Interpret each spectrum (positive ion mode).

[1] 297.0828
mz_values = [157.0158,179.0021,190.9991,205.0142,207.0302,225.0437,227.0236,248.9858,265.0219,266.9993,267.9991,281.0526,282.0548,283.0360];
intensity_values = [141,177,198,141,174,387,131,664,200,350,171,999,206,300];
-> Likely siloxane background ion. A better scan would help confirm this. Estimated probability 0.93. RT 5.0 min.

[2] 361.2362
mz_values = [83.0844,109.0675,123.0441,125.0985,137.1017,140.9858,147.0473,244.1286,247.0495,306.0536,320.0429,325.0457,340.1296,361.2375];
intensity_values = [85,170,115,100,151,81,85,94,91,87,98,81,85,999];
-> Best ion formula, uncertain: C22H33O4+. This spectrum alone may not be enough to confirm it. RT 5.1 min.

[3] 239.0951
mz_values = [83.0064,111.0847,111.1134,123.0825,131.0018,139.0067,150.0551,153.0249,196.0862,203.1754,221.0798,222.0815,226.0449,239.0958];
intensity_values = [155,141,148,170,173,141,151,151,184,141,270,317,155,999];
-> Likely siloxane background ion. A better scan would help confirm this. Estimated probability 0.93. RT 5.2 min.

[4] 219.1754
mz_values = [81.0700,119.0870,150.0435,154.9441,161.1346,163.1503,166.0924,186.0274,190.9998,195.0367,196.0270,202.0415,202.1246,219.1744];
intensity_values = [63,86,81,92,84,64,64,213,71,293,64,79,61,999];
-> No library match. No confident formula. Low-mass fragments fit 81.0700 C6H9+. RT 5.2 min.

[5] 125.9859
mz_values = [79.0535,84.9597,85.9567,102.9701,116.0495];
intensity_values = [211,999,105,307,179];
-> Likely calcium adduct ion: CaC3H4NO2+. A better scan would help confirm this. Estimated probability 0.83. RT 5.2 min.

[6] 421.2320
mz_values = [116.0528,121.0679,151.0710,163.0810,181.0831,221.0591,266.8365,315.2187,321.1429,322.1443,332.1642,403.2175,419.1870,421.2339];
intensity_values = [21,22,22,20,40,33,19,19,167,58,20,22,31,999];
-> Tentatively Tri(butoxyethyl)phosphate, CCCCOCCOP(=O)(OCCOCCCC)OCCOCCCC (C18H39O7P, [M+Na]+). RT 5.2 min.

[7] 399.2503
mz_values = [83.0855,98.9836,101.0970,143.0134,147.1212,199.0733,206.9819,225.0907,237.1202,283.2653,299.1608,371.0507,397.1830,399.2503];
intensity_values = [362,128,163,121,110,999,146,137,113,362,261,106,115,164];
label = ["C6H11+","H4O4P+","C6H13O+","","","C6H16O5P+","","","","","C12H28O6P+","","","precursor"]
-> Tentatively Tri(butoxyethyl)phosphate, CCCCOCCOP(=O)(OCCOCCCC)OCCOCCCC (C18H39O7P, [M+H]+). Estimated probability 0.58. RT 5.2 min.
Candidates for C18H39O7P [M+H]+, with the chance of each: Tri(butoxyethyl)phosphate, CCCCOCCOP(=O)(OCCOCCCC)OCCOCCCC (0.58) | tris[1-(2-methylpropoxy)ethyl] phosphate, CC(C)COC(C)OP(=O)(OC(C)OCC(C)C)OC(C)OCC(C)C (0.09) | tris[2-(2-methylpropoxy)ethyl] phosphate, CC(C)COCCOP(=O)(OCCOCC(C)C)OCCOCC(C)C (0.05) | none of these (0.28)

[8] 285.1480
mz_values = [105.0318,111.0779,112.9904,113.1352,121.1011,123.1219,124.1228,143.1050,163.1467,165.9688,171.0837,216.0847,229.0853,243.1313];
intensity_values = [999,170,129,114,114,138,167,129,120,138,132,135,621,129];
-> Ion formula C18H21O3+; adduct and structure open. A better scan would help confirm this. Some main peaks are unassigned, so the spectrum may be mixed. RT 5.2 min.

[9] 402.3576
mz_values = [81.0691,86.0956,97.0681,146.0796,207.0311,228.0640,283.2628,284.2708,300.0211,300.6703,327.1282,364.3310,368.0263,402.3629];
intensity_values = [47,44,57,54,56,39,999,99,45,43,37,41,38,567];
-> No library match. Formula candidates: C23H48NO4+ (48% of fragment height). RT 5.2 min.

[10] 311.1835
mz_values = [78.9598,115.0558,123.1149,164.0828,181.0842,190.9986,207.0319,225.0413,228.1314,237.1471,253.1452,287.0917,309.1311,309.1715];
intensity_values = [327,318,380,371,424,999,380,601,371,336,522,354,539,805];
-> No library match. No confident formula. RT 5.3 min.

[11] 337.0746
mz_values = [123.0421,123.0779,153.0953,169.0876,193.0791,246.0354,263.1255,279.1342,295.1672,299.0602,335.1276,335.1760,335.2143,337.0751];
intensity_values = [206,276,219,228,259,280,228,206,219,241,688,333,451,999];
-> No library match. No confident formula. RT 5.3 min.

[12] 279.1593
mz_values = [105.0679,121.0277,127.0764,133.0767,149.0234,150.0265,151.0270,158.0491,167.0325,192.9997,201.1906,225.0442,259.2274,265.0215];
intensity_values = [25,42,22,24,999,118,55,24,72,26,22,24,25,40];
label = ["","C7H5O2+","","","C8H5O3+","","","","","","","","",""]
-> C16H23O4+; most likely C16H22O4 as [M+H]+. No structure assigned. Likely class: Benzene and substituted derivatives. Estimated probability 0.85. RT 5.4 min.
Candidates for C16H22O4 [M+H]+, with the chance of each: di-sec-butyl phthalate, CCC(C)OC(=O)c1ccccc1C(=O)OC(C)CC (0.05) | Diisobutyl phthalate, CC(C)COC(=O)c1ccccc1C(=O)OCC(C)C (0.05) | none of these (0.90)

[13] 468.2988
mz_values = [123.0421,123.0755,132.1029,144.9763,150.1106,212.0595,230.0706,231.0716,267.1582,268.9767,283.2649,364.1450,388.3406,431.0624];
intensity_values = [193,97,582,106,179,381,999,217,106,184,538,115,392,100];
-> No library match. No confident formula. Precursor loses SO3 to 388.3406. Low-mass fragments fit 132.1029 C6H14NO2+. RT 5.4 min.

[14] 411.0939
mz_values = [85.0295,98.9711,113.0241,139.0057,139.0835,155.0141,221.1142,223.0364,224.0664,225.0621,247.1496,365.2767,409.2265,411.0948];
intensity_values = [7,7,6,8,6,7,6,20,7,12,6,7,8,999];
label = ["C4H5O2+","","C5H5O3+","","","C7H4FO3+","","","C10H10F3NNa+","C9H9F3N2Na+","","","","precursor"]
-> Best ion formula, uncertain: C20H15F3N2NaO3+. This ion alone may not settle the call. Estimated probability 0.80. RT 5.4 min.

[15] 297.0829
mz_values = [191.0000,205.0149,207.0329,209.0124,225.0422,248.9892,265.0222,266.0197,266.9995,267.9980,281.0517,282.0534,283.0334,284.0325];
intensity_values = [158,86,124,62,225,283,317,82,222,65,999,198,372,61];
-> Likely siloxane background ion. A better scan would help confirm this. Estimated probability 0.93. RT 5.4 min.

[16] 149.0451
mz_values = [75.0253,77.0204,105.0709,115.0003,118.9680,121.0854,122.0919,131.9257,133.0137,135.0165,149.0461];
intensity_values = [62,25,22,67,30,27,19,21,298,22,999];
label = ["","","","","","","","","C4H5O5+ loss of CH4","","precursor"]
-> Ion formula C5H9O5+; adduct and structure open. A better scan would help confirm this. Estimated probability 0.94. RT 5.4 min.

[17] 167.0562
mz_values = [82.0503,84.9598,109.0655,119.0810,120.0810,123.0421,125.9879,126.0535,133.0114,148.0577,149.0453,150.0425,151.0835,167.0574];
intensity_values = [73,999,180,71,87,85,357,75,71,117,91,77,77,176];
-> Likely siloxane background ion. A better scan would help confirm this. Estimated probability 0.93. RT 5.5 min.

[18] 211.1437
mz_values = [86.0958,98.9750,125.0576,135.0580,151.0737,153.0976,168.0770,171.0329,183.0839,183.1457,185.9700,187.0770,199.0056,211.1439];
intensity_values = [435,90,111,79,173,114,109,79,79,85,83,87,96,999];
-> Best ion formula, uncertain: C11H19N2O2+. A better scan would help confirm this. RT 5.5 min.

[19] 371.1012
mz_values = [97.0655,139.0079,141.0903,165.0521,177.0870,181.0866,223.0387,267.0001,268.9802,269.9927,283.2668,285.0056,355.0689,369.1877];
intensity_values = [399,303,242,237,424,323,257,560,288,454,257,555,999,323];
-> Best ion formula, uncertain: C20H14F3N2O2+. This ion alone may not settle the call. RT 5.5 min.

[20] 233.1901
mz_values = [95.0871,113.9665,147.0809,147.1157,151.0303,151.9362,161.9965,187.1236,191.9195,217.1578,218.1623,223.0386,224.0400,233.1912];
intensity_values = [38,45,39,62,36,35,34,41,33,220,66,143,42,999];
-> Best ion formula, uncertain: C16H25O+. This spectrum alone may not be enough to confirm it. RT 5.6 min.

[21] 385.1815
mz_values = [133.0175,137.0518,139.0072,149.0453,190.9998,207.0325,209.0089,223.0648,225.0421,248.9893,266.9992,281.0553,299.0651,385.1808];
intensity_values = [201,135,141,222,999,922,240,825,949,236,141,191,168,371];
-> Likely siloxane background ion. Estimated probability 0.95. RT 5.6 min.

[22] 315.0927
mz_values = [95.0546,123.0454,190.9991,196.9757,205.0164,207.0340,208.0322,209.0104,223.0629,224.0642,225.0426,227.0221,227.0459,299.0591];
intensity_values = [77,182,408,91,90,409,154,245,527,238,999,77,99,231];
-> Likely siloxane background ion. A better scan would help confirm this. Estimated probability 0.93. RT 5.6 min.

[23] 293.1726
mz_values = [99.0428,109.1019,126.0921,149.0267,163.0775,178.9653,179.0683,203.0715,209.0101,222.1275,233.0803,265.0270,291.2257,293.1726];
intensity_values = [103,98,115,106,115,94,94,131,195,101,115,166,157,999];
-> Best ion formula, uncertain: C15H26NaO4+. A better scan would help confirm this. Some main peaks are unassigned, so the spectrum may be mixed. RT 5.6 min.

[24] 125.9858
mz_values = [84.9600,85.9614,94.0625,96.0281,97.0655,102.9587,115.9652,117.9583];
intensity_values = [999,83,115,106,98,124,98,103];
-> Likely inorganic or metal-containing ion. A better scan would help confirm this. Estimated probability 0.73. RT 5.8 min.

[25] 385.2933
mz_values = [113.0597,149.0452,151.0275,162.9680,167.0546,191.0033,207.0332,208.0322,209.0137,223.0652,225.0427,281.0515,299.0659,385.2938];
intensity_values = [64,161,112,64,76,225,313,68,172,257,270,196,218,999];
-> Likely siloxane background ion. A better scan would help confirm this. Estimated probability 0.93. RT 5.8 min.

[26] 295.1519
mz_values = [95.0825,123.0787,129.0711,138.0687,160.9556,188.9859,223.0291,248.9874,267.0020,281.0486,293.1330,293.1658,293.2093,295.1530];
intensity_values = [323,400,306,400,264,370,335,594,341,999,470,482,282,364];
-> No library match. No confident formula. Low-mass fragments fit 129.0711 C10H9+. RT 5.9 min.

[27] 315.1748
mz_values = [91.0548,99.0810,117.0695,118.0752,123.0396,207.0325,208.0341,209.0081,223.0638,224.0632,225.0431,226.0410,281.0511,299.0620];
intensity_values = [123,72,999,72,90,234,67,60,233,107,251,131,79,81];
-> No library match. No confident formula. Low-mass fragments fit 117.0695 C9H9+, 99.0810 C6H11O+, 91.0548 C7H7+. RT 5.9 min.

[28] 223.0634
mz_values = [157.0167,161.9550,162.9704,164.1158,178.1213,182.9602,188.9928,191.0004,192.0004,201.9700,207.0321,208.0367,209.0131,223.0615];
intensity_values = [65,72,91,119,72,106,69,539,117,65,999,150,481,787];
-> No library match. No confident formula. RT 6.0 min.

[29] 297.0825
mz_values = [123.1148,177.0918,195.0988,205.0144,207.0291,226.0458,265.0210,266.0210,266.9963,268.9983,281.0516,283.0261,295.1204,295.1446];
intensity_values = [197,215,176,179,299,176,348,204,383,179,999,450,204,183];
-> Best ion formula, uncertain: C12H13F3N2NaO2+. A better scan would help confirm this. Some main peaks are unassigned, so the spectrum may be mixed. RT 6.0 min.

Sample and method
Source: Eggerthella lenta
MS platform: maXis
Preparation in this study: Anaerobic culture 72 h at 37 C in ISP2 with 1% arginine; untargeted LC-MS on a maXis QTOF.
Strain: 11C
Time: 72 h
Setting: anaerobic, 37 C
Method: maXis
Medium: ISP2 with 1% arginine
Project: UCSF E lenta cultures of 30 isolates
Tags: culture
MassIVE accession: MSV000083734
